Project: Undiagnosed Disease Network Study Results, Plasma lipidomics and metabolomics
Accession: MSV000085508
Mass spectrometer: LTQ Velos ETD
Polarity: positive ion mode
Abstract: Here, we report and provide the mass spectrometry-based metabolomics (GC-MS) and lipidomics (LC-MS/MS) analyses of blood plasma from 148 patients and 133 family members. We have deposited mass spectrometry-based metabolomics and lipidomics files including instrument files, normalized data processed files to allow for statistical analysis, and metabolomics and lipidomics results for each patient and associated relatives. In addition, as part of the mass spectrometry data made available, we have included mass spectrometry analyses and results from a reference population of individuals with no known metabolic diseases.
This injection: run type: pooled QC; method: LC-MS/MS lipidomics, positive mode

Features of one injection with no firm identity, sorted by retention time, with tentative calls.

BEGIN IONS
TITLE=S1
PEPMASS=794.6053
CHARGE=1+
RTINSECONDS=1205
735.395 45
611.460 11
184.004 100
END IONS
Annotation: Ion formula probably C46H85NO7P+. A better scan would help confirm this.

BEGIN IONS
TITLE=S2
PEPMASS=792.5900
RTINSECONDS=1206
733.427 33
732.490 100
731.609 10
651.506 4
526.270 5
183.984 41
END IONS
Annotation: Ion formula probably C46H83NO7P+. Some main peaks are unassigned, so the spectrum may be mixed.

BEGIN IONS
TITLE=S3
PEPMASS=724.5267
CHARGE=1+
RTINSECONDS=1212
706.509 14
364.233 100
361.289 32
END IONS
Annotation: Ion formula probably C41H75NO7P+.

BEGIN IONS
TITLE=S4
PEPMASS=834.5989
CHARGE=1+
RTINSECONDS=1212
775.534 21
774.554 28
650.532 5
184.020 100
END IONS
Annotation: Composition C48H85NO8P+; not identified further. A better scan would help confirm this.

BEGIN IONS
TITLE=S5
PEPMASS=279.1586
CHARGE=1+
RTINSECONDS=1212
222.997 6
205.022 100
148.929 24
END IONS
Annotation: Ion formula probably C16H23O4+. Some main peaks are unassigned, so the spectrum may be mixed.

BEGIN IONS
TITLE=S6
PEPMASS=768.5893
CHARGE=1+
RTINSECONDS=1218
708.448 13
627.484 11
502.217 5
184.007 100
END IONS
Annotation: Probably PC 36:2, C44H84NO8P, as [M+H-H2O]+.

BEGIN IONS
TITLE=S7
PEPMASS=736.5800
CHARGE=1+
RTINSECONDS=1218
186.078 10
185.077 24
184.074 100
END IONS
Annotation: Tentatively the lipid PC O-32:0;O (C40H82NO8P, [M+H]+).
Annotated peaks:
- 184.074 C5H15NO4P+

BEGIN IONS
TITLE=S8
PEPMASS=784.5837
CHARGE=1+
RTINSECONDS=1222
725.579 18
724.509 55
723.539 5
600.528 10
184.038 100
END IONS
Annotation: Ion formula probably C44H83NO8P+. A better scan would help confirm this.

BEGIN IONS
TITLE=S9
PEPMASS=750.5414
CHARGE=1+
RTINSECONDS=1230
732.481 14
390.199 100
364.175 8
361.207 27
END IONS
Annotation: Composition C43H77NO7P+; not identified further. Likely class: Glycerophospholipids. A better scan would help confirm this.

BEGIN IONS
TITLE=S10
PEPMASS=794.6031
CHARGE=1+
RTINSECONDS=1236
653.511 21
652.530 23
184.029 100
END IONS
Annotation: Tentatively the lipid PC O-38:5 (C46H84NO7P, [M+H]+). A better scan would help confirm this.
Annotated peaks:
- 184.029 C8H9O3P+•
- 652.530 C35H75NO7P+ loss of C11H10

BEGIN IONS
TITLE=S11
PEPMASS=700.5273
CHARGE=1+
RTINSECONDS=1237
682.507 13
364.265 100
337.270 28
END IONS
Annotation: Ion formula probably C39H75NO7P+. Likely class: Glycerophospholipids.
Annotated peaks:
- 364.265 C25H34NO+

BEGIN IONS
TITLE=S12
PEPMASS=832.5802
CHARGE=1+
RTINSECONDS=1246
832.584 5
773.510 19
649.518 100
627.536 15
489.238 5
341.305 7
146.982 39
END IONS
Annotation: Tentatively the lipid PC 38:4 (C46H84NO8P, [M+Na]+).
Annotated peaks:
- 146.982 C2H5NaO4P+
- 341.305 C21H41O3+
- 489.238 C25H39NaO6P+
- 773.510 C43H75NaO8P+ loss of C3H9N
- 832.584 precursor

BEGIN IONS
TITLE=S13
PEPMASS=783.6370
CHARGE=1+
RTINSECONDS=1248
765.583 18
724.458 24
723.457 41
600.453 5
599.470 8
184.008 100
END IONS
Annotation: Ion C45H88N2O6P+, likely [M+H]+ of C45H87N2O6P; structure open. A better scan would help confirm this.

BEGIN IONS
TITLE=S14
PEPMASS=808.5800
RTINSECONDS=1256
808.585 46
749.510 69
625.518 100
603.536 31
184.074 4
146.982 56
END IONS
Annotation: Ion formula probably C44H84NNaO8P+. Likely class: Glycerophospholipids.
Annotated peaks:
- 146.982 C2H5NaO4P+
- 603.536 C39H71O4+
- 749.510 C41H75NaO8P+ loss of C3H9N
- 808.585 precursor

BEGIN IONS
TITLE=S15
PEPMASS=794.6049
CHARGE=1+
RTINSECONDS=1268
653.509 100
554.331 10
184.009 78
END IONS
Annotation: Ion formula probably C46H85NO7P+.

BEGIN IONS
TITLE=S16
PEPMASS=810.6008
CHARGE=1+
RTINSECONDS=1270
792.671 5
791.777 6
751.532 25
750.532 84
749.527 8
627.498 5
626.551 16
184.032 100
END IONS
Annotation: Tentatively the lipid PC 38:4 (C46H84NO8P, [M+H]+).
Annotated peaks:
- 626.551 C41H72NO3+ loss of C5H13O5P

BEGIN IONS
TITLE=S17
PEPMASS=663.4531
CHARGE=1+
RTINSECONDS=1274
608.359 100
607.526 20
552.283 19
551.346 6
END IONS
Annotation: Composition C42H64O4P+; not identified further. A better scan would help confirm this. Some main peaks are unassigned, so the spectrum may be mixed.

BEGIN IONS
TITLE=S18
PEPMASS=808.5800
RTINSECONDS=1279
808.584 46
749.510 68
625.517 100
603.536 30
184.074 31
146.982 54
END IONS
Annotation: Ion formula probably C44H84NNaO8P+. Likely class: Glycerophospholipids.
Annotated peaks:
- 146.982 C2H5NaO4P+
- 749.510 C41H75NaO8P+ loss of C3H9N
- 808.584 precursor

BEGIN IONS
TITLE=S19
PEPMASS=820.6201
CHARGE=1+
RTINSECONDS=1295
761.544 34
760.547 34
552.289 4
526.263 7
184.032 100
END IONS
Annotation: Probably PC O-40:6, C48H86NO7P, as [M+H]+. A better scan would help confirm this.

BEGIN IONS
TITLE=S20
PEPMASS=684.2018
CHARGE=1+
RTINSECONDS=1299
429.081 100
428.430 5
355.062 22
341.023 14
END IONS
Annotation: Reads as siloxane background ion. A better scan would help confirm this.

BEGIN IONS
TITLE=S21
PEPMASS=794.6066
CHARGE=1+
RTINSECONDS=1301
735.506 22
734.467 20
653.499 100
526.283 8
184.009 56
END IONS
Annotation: Ion formula probably C44H86NNaO7P+. A better scan would help confirm this. Some main peaks are unassigned, so the spectrum may be mixed.

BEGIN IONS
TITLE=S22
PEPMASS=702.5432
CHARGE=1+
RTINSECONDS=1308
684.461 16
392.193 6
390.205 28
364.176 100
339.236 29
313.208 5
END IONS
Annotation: Ion formula probably C39H77NO7P+.

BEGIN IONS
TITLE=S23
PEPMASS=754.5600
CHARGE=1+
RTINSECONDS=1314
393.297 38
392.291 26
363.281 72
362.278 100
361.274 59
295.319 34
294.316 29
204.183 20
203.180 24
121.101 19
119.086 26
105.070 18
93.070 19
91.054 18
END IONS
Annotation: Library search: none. No confident formula. Fragments with one fitting formula: 121.101 C9H13+, 119.086 C9H11+, 105.070 C8H9+, 93.070 C7H9+, 91.054 C7H7+. Commonly read as 91.054 (benzyl or tropylium), though other structures fit.

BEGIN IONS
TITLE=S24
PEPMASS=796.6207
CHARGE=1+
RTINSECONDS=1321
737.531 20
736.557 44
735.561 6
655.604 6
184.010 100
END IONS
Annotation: Ion formula probably C46H87NO7P+. A better scan would help confirm this. Some main peaks are unassigned, so the spectrum may be mixed.

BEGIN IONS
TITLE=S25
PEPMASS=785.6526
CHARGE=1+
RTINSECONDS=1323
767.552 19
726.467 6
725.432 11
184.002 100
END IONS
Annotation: Probably SM 40:2;O2, C45H89N2O6P, as [M+H]+. A better scan would help confirm this.
Annotated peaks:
- 184.002 C3H7NO6P+

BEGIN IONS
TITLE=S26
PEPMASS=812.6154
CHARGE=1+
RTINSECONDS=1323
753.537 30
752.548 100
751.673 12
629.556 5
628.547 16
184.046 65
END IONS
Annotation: Composition C46H87NO8P+; not identified further. A better scan would help confirm this.

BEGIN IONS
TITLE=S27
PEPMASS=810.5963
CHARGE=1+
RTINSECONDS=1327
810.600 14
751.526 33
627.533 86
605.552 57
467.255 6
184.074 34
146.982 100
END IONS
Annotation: Ion formula probably C44H86NNaO8P+. A better scan would help confirm this.
Annotated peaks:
- 146.982 C2H5NaO4P+
- 467.255 C23H41NaO6P+
- 605.552 C39H73O4+
- 751.526 C41H77NaO8P+ loss of C3H9N
- 810.600 precursor

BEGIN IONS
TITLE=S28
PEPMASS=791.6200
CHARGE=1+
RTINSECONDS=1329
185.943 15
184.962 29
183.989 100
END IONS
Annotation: Ion formula probably C47H84NO8+. The selected precursor is its M+1 isotope peak.

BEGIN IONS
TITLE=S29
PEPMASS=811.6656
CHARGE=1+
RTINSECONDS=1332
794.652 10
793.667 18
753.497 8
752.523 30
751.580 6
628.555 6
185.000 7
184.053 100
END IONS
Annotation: Ion C47H92N2O6P+, likely [M+H]+ of C47H91N2O6P; structure open. Likely class: Sphingolipids. A better scan would help confirm this.
Annotated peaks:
- 185.000 C7H6O4P+
